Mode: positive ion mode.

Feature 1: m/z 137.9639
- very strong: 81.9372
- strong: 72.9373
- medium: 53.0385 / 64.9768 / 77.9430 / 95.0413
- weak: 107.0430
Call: Reads as inorganic or metal-containing ion. Estimated probability 0.80. Elutes at 2208 s.

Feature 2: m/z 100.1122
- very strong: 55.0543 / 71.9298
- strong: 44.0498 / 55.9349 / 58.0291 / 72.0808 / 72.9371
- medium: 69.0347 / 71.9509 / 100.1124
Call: Ion C6H14N+, likely [M+H]+ of C6H13N; structure open. Some main peaks are unassigned, so the spectrum may be mixed. Elutes at 2175 s.

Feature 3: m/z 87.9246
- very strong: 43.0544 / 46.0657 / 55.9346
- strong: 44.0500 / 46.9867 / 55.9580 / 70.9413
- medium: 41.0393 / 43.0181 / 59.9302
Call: Mass differences fit CO to 59.9302. Formula: undetermined. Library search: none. Elutes at 2206 s.

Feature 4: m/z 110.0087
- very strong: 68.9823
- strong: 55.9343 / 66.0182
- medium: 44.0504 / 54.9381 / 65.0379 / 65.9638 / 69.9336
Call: Reads as inorganic or metal-containing ion. Estimated probability 0.80. Elutes at 2177 s.

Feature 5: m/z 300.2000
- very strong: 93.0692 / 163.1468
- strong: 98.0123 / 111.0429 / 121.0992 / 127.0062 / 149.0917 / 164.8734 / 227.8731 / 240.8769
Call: Tentative composition C16H30NO2S+. A better scan would help confirm this. Some main peaks are unassigned, so the spectrum may be mixed. Elutes at 2232 s.

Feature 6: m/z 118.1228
- very strong: 44.0499 [C2H6N+ (C4H10O lost)] / 58.0653 [C3H8N+ (C3H8O lost)] / 59.0732 / 72.0811 [C4H10N+ (C2H6O lost)]
- strong: 45.0342 [C2H5O+ (C4H11N lost)] / 74.0967 [C4H12N+ (C2H4O lost)] / 100.1116 [C6H14N+ (H2O lost)]
- medium: 46.0654 [C2H8N+ (C4H8O lost)] / 72.9370 / 118.1221 [precursor]
Call: Likely N,N-Diethylethanolamine, CCN(CC)CCO (C6H15NO, [M+H]+). Estimated probability 0.80. Elutes at 2215 s.
Structure candidates for C6H15NO [M+H]+, most likely first: N,N-Diethylethanolamine, CCN(CC)CCO (0.80); other (0.20)

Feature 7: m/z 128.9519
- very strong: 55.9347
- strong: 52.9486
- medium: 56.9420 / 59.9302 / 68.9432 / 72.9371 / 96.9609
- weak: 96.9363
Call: Reads as inorganic or metal-containing ion. Estimated probability 0.80. Elutes at 2203 s.

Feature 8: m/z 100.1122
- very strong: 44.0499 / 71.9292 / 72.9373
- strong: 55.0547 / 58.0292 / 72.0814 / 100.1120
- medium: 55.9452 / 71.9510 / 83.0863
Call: Ion C6H14N+, likely [M+H]+ of C6H13N; structure open. Elutes at 2209 s.

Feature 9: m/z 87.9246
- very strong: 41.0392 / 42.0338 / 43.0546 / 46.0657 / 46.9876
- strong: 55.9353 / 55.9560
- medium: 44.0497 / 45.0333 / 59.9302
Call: Mass differences fit CO to 59.9302. Formula: undetermined. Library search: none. Elutes at 2172 s.

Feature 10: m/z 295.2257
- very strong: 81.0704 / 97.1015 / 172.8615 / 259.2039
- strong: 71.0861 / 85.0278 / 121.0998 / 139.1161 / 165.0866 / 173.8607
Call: Ion formula C18H31O3+; adduct and structure open. Some main peaks are unassigned, so the spectrum may be mixed. Elutes at 2245 s.

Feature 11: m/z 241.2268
- very strong: 55.0547 [C4H7+] / 69.0694 [C5H9+] / 73.0397 [C2H5N2O+] / 97.1015 [C7H13+] / 198.2207 [C13H28N+ (HNCO lost)]
- strong: 41.0385 [C3H5+] / 57.0701 [C4H9+] / 83.0851 [C6H11+]
- medium: 141.0921 / 181.1156
Call: Ion C14H29N2O+, likely [M+H]+ of C14H28N2O; structure open. Estimated probability 0.83. Elutes at 2247 s.
Structure candidates for C14H28N2O [M+H]+, most likely first: 5,5-dipentyl-1,3-diazinan-2-one, CCCCCC1(CCCCC)CNC(=O)NC1 (0.08); 4-undecylimidazolidin-2-one, CCCCCCCCCCCC1CNC(=O)N1 (0.08); other (0.84)

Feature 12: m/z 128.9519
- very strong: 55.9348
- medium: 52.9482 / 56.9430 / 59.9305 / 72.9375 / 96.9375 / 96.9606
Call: Reads as inorganic or metal-containing ion. Estimated probability 0.80. Elutes at 2273 s.

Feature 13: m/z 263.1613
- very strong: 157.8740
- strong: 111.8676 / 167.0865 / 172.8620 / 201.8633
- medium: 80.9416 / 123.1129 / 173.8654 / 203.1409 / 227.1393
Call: Mass differences fit 2 H2O to 227.1393, C2H4O2 to 203.1409. Formula: undetermined. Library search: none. Elutes at 2211 s.

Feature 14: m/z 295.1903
- very strong: 57.0700 [C4H9+] / 71.0846 [C5H11+] / 85.0285 [C4H5O2+] / 107.0852 [C8H11+] / 175.1111 [C12H15O+] / 277.2140
- strong: 43.0550 [C3H7+] / 95.0854 [C7H11+] / 105.0708 / 121.1013 [C9H13+]
Call: Ion C17H27O4+, likely [M+H]+ of C17H26O4; structure open. Estimated probability 0.82. Elutes at 2241 s.

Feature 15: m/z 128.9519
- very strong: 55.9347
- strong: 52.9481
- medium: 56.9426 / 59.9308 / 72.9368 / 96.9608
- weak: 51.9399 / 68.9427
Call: Reads as inorganic or metal-containing ion. Estimated probability 0.80. Elutes at 2240 s.

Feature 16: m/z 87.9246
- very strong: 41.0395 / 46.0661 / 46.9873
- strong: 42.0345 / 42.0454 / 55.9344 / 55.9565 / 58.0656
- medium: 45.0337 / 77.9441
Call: Formula: undetermined. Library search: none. Elutes at 2241 s.

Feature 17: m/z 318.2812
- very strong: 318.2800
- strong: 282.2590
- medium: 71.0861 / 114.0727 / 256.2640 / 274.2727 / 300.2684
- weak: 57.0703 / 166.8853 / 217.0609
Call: Mass differences fit 2 H2O to 282.2590. By mass alone: 71.0861 C5H11+, 57.0703 C4H9+. Ranked ion formulas (unconfirmed): C18H37FNO2+ 0.08. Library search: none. Elutes at 2190 s.

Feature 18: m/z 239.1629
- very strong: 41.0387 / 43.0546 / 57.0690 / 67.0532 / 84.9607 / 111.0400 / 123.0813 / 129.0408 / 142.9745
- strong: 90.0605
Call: By mass alone: 67.0532 C5H7+, 57.0690 C4H9+, 43.0546 C3H7+, 41.0387 C3H5+. Formula: undetermined. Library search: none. Elutes at 2261 s.

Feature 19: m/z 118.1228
- very strong: 44.0502 [C2H6N+ (C4H10O lost)] / 58.0653 [C3H8N+ (C3H8O lost)] / 59.0731
- strong: 45.0339 [C2H5O+ (C4H11N lost)] / 72.0811 [C4H10N+ (C2H6O lost)] / 74.0974 / 100.1122 [C6H14N+ (H2O lost)]
- medium: 71.9293 / 72.9368 / 118.1220 [precursor]
Call: Likely N,N-Diethylethanolamine, CCN(CC)CCO (C6H15NO, [M+H]+). Estimated probability 0.80. Elutes at 2247 s.
Structure candidates for C6H15NO [M+H]+, most likely first: N,N-Diethylethanolamine, CCN(CC)CCO (0.80); other (0.20)

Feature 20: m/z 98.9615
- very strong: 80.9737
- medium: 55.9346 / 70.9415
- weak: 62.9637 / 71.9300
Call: Reads as inorganic or metal-containing ion. Estimated probability 0.80. Elutes at 2272 s.

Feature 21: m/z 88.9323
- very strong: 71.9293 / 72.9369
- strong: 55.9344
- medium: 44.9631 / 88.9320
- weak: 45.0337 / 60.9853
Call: Reads as inorganic or metal-containing ion. Estimated probability 0.80. Elutes at 2270 s.

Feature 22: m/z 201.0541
- very strong: 115.0539 [C9H7+ (C3H2O3 lost)] / 143.0483 [C10H7O+ (C2H2O2 lost)]
- strong: 201.0544 [precursor]
- medium: 108.0433 / 159.0446 [C10H7O2+ (C2H2O lost)] / 171.0421
- weak: 81.0702 / 100.9327 / 127.0543 [C10H7+ (C2H2O3 lost)] / 168.8657
Call: Ion formula C12H9O3+; adduct and structure open. Estimated probability 1.00. Elutes at 2262 s.
Structure candidates, most likely first: Piperic Acid, O=C(O)C=CC=Cc1ccc2c(c1)OCO2 as [M+H-H2O]+ (0.30); 4-(1,3-benzodioxol-5-ylmethylidene)cyclobut-2-en-1-one, O=C1C=CC1=Cc1ccc2c(c1)OCO2 as [M+H]+ (0.03); other (0.67)

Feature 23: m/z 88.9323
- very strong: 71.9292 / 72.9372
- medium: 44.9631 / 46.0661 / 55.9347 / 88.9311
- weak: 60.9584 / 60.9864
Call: Reads as inorganic or metal-containing ion. Estimated probability 0.80. Elutes at 2167 s.

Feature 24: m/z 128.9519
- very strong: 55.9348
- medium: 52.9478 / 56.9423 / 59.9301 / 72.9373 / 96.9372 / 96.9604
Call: Reads as inorganic or metal-containing ion. Estimated probability 0.80. Elutes at 2170 s.

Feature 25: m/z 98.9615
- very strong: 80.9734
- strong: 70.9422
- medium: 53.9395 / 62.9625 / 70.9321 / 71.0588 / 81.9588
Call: Reads as inorganic or metal-containing ion. Estimated probability 0.80. Elutes at 2239 s.

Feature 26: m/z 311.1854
- very strong: 209.1161 [C12H17O3+] / 237.1114 [C13H17O4+ (C4H10O lost)]
- medium: 57.0700 [C4H9+] / 255.1216 [C13H19O5+ (C4H8 lost)]
- weak: 191.1055 [C12H15O2+] / 210.1188
Call: Ion C17H27O5+, likely [M+H]+ of C17H26O5; structure open. Estimated probability 0.82. Elutes at 2179 s.

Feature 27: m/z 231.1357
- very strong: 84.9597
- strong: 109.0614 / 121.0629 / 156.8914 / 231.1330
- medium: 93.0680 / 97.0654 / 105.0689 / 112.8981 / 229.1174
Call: Tentative composition C13H20NaO2+. Some main peaks are unassigned, so the spectrum may be mixed. Elutes at 2251 s.

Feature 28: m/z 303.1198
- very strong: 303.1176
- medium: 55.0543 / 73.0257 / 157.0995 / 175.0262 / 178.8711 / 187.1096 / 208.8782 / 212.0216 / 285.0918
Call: By mass alone: 55.0543 C4H7+. Formula: undetermined. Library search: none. Elutes at 2235 s.

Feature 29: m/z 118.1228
- very strong: 44.0498 [C2H6N+ (C4H10O lost)] / 58.0654 [C3H8N+ (C3H8O lost)] / 59.0732
- strong: 45.0339 [C2H5O+ (C4H11N lost)] / 72.0811 [C4H10N+ (C2H6O lost)] / 100.1120 [C6H14N+ (H2O lost)]
- medium: 72.9371 / 74.0962 [C4H12N+ (C2H4O lost)] / 118.1219 [precursor]
Call: Likely N,N-Diethylethanolamine, CCN(CC)CCO (C6H15NO, [M+H]+). Estimated probability 0.80. Elutes at 2181 s.
Structure candidates for C6H15NO [M+H]+, most likely first: N,N-Diethylethanolamine, CCN(CC)CCO (0.80); other (0.20)

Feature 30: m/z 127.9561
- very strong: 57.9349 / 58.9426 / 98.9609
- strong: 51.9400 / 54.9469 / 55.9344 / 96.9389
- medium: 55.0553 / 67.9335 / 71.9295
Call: Reads as inorganic or metal-containing ion. Estimated probability 0.80. Elutes at 2202 s.

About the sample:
Organism: Homo sapiens
MS platform: 6545 Q-TOF LC/MS
Title: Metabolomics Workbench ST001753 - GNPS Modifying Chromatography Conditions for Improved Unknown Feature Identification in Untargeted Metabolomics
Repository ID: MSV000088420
